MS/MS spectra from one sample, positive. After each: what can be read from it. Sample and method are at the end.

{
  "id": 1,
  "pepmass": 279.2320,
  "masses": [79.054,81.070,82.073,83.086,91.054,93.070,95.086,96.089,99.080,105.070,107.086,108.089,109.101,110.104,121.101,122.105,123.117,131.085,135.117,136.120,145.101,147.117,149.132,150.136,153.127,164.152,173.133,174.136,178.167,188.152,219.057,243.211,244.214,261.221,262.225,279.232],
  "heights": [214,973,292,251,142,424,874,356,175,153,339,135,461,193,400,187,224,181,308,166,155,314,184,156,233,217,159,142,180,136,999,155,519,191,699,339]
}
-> The ion is C18H31O2+. Estimated probability 1.00. Retention time: 10.3 min.
Fragment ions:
- 279.232 precursor
- 261.221 C18H29O+ (H2O lost)
- 243.211 C18H27+ (2 H2O lost)
- 153.127 C10H17O+
- 149.132 C11H17+
- 147.117 C11H15+
- 145.101 C11H13+
- 135.117 C10H15+
- 131.085 C10H11+
- 123.117 C9H15+
- 121.101 C9H13+
- 109.101 C8H13+
- 107.086 C8H11+
- 105.070 C8H9+
- 99.080 C6H11O+
- 95.086 C7H11+
- 93.070 C7H9+
- 91.054 C7H7+
- 83.086 C6H11+
- 81.070 C6H9+
- 79.054 C6H7+

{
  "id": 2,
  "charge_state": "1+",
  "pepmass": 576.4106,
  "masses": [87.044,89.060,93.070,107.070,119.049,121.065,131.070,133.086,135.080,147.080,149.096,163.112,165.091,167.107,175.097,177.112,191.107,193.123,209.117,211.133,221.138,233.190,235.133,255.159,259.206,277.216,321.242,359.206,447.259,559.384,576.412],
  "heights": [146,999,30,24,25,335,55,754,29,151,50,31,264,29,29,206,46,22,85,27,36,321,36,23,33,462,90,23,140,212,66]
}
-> Tentatively Anapoe-X-114, CC(C)(C)CC(C)(C)c1ccc(OCCOCCOCCOCCOCCOCCOCCOCCO)cc1 (C30H54O9, [M+NH4]+). Estimated probability 0.53. Retention time: 10.4 min.
Structure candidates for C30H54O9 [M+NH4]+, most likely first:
- 0.53 Anapoe-X-114, CC(C)(C)CC(C)(C)c1ccc(OCCOCCOCCOCCOCCOCCOCCOCCO)cc1
- 0.11 CCCCCCCCc1ccc(OCCOCCOCCOCCOCCOCCOCCOCCO)cc1
- 0.36 something else
Fragment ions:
- 576.412 precursor
- 559.384 C30H55O9+ (NH3 lost)
- 447.259 C22H39O9+
- 277.216 C18H29O2+
- 233.190 C16H25O+
- 209.117 C12H17O3+
- 191.107 C12H15O2+
- 177.112 C8H17O4+
- 165.091 C10H13O2+
- 149.096 C10H13O+
- 147.080 C10H11O+
- 133.086 C6H13O3+
- 131.070 C6H11O3+
- 121.065 C8H9O+
- 89.060 C4H9O2+
- 87.044 C4H7O2+

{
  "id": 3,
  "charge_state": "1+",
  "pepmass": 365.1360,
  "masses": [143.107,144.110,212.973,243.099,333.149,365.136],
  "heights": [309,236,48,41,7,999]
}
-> C20H22NaO5+; most likely C20H22O5 as [M+Na]+. No structure assigned. This scan alone may not settle the call. Estimated probability 0.84. Retention time: 10.5 min.
Fragment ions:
- 365.136 precursor
- 243.099 C13H16NaO3+
- 143.107 C8H15O2+

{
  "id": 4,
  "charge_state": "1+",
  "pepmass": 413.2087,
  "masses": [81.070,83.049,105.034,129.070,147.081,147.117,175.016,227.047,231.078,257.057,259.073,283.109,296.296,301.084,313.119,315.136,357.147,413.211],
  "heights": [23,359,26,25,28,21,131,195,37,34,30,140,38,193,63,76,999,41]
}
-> Ion formula probably C21H34O6P+. Estimated probability 0.53. Retention time: 10.5 min.
Fragment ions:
- 413.211 precursor
- 357.147 C17H26O6P+ (C4H8 lost)
- 315.136 C15H24O5P+ (C6H10O lost)
- 313.119 C15H22O5P+
- 301.084 C13H18O6P+
- 283.109 C14H20O4P+
- 227.047 C10H12O4P+
- 175.016 C6H8O4P+
- 83.049 C5H7O+

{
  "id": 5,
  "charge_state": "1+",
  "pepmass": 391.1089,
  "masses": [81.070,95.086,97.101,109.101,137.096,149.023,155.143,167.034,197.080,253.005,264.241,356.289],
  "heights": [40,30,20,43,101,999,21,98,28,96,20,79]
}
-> Formula candidates: C23H20O4P+ (81% of fragment height). If right, neutral C23H19O4P, [M+H]+. Low-mass fragments fit 137.096 C9H13O+. Retention time: 10.6 min.

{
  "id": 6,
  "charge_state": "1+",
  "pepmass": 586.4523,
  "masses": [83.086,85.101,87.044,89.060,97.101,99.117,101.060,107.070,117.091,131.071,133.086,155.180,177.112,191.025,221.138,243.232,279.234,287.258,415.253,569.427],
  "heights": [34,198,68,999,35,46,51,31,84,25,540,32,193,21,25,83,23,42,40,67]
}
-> Tentatively CCCCCCCCCCCOCCOCCOCCOCCOCCOCCOCCOCCOCCO or a related isomer (C29H60O10, [M+NH4]+). Likely class: Organooxygen compounds. Estimated probability 0.60. Retention time: 10.6 min.
Structure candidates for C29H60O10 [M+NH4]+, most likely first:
- 0.60 CCCCCCCCCCCOCCOCCOCCOCCOCCOCCOCCOCCOCCO
- 0.40 something else
Fragment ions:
- 569.427 C29H61O10+ (NH3 lost)
- 287.258 C17H35O3+
- 243.232 C15H31O2+
- 177.112 C8H17O4+
- 133.086 C6H13O3+
- 117.091 C6H13O2+
- 101.060 C5H9O2+
- 99.117 C7H15+
- 89.060 C4H9O2+
- 87.044 C4H7O2+
- 85.101 C6H13+

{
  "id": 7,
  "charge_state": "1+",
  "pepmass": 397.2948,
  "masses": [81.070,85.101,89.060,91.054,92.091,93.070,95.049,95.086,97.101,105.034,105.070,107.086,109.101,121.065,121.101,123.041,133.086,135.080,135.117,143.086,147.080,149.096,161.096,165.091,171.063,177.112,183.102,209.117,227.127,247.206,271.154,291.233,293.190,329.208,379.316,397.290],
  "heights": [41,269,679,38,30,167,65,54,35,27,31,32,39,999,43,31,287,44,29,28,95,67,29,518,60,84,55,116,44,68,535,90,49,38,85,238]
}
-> Tentatively nonoxynol 4, CCCCCCCCCc1ccc(OCCOCCOCCOCCO)cc1 or a related isomer (C23H40O5, [M+H]+). Estimated probability 0.51. Retention time: 10.8 min.
Structure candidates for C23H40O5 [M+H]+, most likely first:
- 0.25 CCCCCCC(C)(C)c1ccc(OCCOCCOCCOCCO)cc1
- 0.19 nonoxynol 4, CCCCCCCCCc1ccc(OCCOCCOCCOCCO)cc1
- 0.56 something else
Fragment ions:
- 397.290 precursor
- 291.233 C19H31O2+
- 271.154 C14H23O5+
- 247.206 C17H27O+
- 209.117 C12H17O3+
- 183.102 C10H15O3+
- 165.091 C10H13O2+
- 149.096 C10H13O+
- 147.080 C10H11O+
- 135.080 C9H11O+
- 121.101 C9H13+
- 121.065 C8H9O+
- 95.086 C7H11+
- 95.049 C6H7O+
- 93.070 C7H9+
- 85.101 C6H13+
- 81.070 C6H9+

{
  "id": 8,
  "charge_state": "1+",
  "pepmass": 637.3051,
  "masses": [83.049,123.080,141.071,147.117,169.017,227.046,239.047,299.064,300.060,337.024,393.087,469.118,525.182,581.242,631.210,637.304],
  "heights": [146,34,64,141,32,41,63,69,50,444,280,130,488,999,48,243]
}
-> Tentatively CC(C)(C)c1ccc(OP2(=O)OCC3(CO2)COP(=O)(Oc2ccc(C(C)(C)C)cc2C(C)(C)C)OC3)c(C(C)(C)C)c1 (C33H50O8P2, [M+H]+). Likely class: Organic phosphoric acids and derivatives. Estimated probability 0.64. Retention time: 11.1 min.
Structure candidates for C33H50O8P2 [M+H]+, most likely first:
- 0.64 CC(C)(C)c1ccc(OP2(=O)OCC3(CO2)COP(=O)(Oc2ccc(C(C)(C)C)cc2C(C)(C)C)OC3)c(C(C)(C)C)c1
- 0.36 something else
Fragment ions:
- 637.304 precursor
- 581.242 C29H43O8P2+ (C4H8 lost)
- 469.118 C21H27O8P2+
- 393.087 C15H23O8P2+
- 337.024 C11H15O8P2+
- 239.047 C11H12O4P+
- 227.046 C10H12O4P+
- 147.117 C11H15+
- 141.071 C11H9+
- 83.049 C5H7O+

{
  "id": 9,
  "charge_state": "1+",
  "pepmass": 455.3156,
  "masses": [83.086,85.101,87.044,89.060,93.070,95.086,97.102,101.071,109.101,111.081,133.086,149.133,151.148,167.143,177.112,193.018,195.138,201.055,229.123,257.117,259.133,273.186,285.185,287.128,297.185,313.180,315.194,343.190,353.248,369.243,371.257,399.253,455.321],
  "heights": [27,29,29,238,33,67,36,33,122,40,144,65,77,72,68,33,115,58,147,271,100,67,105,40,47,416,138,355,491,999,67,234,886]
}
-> Mass differences fit C4H8 to 399.253. Low-mass fragments fit 167.143 C11H19O+, 151.148 C11H19+, 149.133 C11H17+, 133.086 C6H13O3+, 109.101 C8H13+, 95.086 C7H11+, 89.060 C4H9O2+. Often a marker: 89.060 (polyethylene glycol unit); isomers are possible. Retention time: 11.2 min.

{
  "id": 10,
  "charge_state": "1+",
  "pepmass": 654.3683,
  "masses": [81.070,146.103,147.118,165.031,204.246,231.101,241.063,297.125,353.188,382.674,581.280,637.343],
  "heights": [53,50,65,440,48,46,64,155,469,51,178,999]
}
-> Mass differences fit NH3 to 637.343. Low-mass fragments fit 81.070 C6H9+. Retention time: 11.3 min.

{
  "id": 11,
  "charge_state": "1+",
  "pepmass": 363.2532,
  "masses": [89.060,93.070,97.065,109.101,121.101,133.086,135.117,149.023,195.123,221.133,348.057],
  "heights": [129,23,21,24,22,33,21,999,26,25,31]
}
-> Tentatively Diheptyl phthalate, CCCCCCCOC(=O)c1ccccc1C(=O)OCCCCCCC or a related isomer (C22H34O4, [M+H]+). Likely class: Benzene and substituted derivatives. Estimated probability 0.65. Retention time: 11.5 min.
Structure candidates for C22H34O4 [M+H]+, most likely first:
- 0.08 Diisoheptyl phthalate, CC(C)CCCCOC(=O)c1ccccc1C(=O)OCCCCC(C)C
- 0.05 Diheptyl phthalate, CCCCCCCOC(=O)c1ccccc1C(=O)OCCCCCCC
- 0.87 something else
Fragment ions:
- 149.023 C8H5O3+

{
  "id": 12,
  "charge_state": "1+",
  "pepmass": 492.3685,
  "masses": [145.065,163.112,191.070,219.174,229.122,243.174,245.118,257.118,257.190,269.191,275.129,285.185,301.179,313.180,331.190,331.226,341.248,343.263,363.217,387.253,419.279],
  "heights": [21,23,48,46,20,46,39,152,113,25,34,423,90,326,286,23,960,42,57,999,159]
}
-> Ion formula probably C29H50NO5+. Another ion of the same compound would help confirm this. Much of the strong signal is not assigned to this ion. Retention time: 11.5 min.

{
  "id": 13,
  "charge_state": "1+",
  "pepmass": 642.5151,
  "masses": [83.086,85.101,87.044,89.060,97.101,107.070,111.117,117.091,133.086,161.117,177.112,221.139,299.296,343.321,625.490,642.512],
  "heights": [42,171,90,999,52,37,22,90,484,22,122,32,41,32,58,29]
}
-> Tentatively CCCCCCCCCCCCCCCOCCOCCOCCOCCOCCOCCOCCOCCOCCO or a related isomer (C33H68O10, [M+NH4]+). Likely class: Organooxygen compounds. Estimated probability 0.51. Retention time: 11.5 min.
Structure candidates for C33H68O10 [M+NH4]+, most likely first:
- 0.51 CCCCCCCCCCCCCCCOCCOCCOCCOCCOCCOCCOCCOCCOCCO
- 0.49 something else
Fragment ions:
- 642.512 precursor
- 625.490 C33H69O10+ (NH3 lost)
- 177.112 C8H17O4+
- 133.086 C6H13O3+
- 117.091 C6H13O2+
- 97.101 C7H13+
- 89.060 C4H9O2+
- 87.044 C4H7O2+
- 85.101 C6H13+
- 83.086 C6H11+

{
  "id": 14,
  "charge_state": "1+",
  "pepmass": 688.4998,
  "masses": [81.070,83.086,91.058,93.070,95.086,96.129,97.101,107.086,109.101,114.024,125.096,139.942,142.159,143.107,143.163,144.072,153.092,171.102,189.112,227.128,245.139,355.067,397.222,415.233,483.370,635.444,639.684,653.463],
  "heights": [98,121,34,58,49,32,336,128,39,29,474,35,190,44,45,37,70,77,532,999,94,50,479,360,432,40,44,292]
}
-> Ion formula probably C37H70NO10+. Retention time: 11.7 min.
Fragment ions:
- 653.463 C37H65O9+ (H2O + NH3 lost)
- 483.370 C28H51O6+
- 415.233 C21H35O8+
- 245.139 C12H21O5+
- 227.128 C12H19O4+
- 189.112 C9H17O4+
- 171.102 C9H15O3+
- 153.092 C9H13O2+
- 143.107 C8H15O2+
- 125.096 C8H13O+
- 107.086 C8H11+
- 97.101 C7H13+
- 95.086 C7H11+
- 93.070 C7H9+
- 83.086 C6H11+
- 81.070 C6H9+

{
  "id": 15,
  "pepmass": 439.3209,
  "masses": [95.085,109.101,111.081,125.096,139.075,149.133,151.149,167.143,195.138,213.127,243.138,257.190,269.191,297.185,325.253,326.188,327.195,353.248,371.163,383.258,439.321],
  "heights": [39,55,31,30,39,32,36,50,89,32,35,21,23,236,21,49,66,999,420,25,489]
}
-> The ion is C29H43O3+. This scan alone may not settle the call. Estimated probability 0.95. Retention time: 11.8 min.
Fragment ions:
- 439.321 precursor
- 353.248 C24H33O2+ (C5H10O lost)
- 327.195 C21H27O3+
- 297.185 C20H25O2+
- 195.138 C12H19O2+
- 167.143 C11H19O+
- 109.101 C8H13+

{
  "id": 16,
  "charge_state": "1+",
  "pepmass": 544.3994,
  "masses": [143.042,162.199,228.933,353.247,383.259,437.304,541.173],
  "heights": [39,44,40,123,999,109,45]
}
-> Formula candidates: C33H54NO5+ (54% of fragment height). Retention time: 11.8 min.

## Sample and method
Source given for the study: environmental samples
Instrument: Q Exactive
Preparation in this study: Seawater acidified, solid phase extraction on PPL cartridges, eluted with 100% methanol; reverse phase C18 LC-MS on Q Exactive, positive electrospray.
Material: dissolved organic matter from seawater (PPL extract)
Extract: solid phase extraction (PPL), methanol
Method: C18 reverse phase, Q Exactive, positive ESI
Data set: Lab ETNP 2017 and 2018
MassIVE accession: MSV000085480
